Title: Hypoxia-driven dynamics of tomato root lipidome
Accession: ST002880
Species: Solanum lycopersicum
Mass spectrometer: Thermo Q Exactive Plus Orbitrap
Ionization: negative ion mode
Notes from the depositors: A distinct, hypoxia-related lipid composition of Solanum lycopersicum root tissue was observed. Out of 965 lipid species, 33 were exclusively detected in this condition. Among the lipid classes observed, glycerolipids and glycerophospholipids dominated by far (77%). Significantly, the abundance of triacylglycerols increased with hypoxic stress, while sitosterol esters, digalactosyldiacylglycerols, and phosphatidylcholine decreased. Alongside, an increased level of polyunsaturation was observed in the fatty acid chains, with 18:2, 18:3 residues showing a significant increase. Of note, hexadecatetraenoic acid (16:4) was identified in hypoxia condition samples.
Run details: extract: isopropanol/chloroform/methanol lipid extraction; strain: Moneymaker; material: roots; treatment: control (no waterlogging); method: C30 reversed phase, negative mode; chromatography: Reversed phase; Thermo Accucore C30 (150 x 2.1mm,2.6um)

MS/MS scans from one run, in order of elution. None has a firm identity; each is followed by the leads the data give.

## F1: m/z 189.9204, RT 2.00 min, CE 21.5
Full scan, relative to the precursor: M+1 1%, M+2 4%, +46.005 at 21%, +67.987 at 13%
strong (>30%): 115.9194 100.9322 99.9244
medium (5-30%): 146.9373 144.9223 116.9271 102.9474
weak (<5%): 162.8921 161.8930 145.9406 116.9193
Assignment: Likely inorganic or metal-containing ion.

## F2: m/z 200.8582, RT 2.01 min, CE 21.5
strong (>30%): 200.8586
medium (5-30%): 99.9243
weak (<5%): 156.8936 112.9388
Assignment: Likely inorganic or metal-containing ion.

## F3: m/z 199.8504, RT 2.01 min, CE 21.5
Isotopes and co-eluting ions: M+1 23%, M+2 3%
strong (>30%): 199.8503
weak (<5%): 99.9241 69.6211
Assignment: Likely inorganic or metal-containing ion. A better scan would help confirm this.

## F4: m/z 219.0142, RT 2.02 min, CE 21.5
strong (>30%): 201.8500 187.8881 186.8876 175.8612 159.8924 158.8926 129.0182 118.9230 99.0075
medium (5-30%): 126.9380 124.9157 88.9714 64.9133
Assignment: Likely inorganic or metal-containing ion.

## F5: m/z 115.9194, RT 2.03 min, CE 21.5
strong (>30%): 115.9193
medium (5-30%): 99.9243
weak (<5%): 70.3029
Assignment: Likely inorganic or metal-containing ion. A better scan would help confirm this.

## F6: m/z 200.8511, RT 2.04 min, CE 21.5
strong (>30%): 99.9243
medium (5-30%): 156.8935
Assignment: Likely inorganic or metal-containing ion. A better scan would help confirm this. The spectrum may be mixed.

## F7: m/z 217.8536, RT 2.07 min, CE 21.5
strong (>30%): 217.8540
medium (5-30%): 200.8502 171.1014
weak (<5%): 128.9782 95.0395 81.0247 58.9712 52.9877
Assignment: Likely inorganic or metal-containing ion.

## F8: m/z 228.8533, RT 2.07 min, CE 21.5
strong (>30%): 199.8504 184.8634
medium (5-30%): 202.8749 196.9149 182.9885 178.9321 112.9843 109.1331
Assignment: Likely inorganic or metal-containing ion. The spectrum may be mixed.

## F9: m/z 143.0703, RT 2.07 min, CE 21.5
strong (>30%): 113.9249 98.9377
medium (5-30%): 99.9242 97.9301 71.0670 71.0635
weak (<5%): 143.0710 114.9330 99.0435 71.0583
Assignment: Likely inorganic or metal-containing ion. The spectrum may be mixed.

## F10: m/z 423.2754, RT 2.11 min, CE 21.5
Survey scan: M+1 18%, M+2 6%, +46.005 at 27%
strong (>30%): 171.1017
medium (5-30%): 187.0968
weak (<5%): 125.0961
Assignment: Tentative composition C24H39O6-. A better scan would help confirm this.
Annotated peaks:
- m/z 171.1017 C9H15O3-
- m/z 187.0968 C9H15O4-

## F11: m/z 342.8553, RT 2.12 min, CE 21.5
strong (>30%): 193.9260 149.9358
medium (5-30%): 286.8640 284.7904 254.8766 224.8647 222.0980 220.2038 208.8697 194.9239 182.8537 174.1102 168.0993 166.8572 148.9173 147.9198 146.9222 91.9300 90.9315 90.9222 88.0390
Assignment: Likely inorganic or metal-containing ion.

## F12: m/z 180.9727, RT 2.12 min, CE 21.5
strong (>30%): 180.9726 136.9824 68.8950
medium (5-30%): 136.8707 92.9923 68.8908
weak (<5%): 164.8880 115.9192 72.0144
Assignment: Likely inorganic or metal-containing ion.

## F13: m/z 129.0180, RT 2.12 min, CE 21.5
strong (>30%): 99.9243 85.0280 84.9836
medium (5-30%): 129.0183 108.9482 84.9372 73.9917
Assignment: Likely inorganic or metal-containing ion. The spectrum may be mixed.

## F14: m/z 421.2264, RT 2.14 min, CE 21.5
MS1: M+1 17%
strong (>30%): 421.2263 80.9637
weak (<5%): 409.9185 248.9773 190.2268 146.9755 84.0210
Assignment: [M-H]- of C20H38O7S; best candidate, uncertain: Docusate, CCCCC(CC)COC(=O)CC(C(=O)OCC(CC)CCCC)S(=O)(=O)O.

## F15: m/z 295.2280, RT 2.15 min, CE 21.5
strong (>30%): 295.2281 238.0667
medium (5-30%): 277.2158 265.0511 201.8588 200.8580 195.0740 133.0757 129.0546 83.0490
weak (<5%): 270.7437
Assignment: Composition C18H31O3-; not identified further. A better scan would help confirm this. The spectrum may be mixed.

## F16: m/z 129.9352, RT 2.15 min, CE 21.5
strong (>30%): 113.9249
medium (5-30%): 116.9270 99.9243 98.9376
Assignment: Likely inorganic or metal-containing ion.

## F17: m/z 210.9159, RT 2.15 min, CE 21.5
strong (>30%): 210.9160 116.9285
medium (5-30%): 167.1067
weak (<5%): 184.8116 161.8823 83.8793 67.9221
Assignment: Likely inorganic or metal-containing ion.

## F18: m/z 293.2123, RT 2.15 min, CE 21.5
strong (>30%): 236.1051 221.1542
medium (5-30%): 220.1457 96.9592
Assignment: Composition C18H29O3-; not identified further. A better scan would help confirm this. The spectrum may be mixed.

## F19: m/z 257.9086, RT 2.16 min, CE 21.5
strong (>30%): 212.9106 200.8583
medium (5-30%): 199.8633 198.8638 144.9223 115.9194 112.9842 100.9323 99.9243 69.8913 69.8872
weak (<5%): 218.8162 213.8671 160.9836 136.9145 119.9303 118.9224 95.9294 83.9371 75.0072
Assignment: Likely inorganic or metal-containing ion.
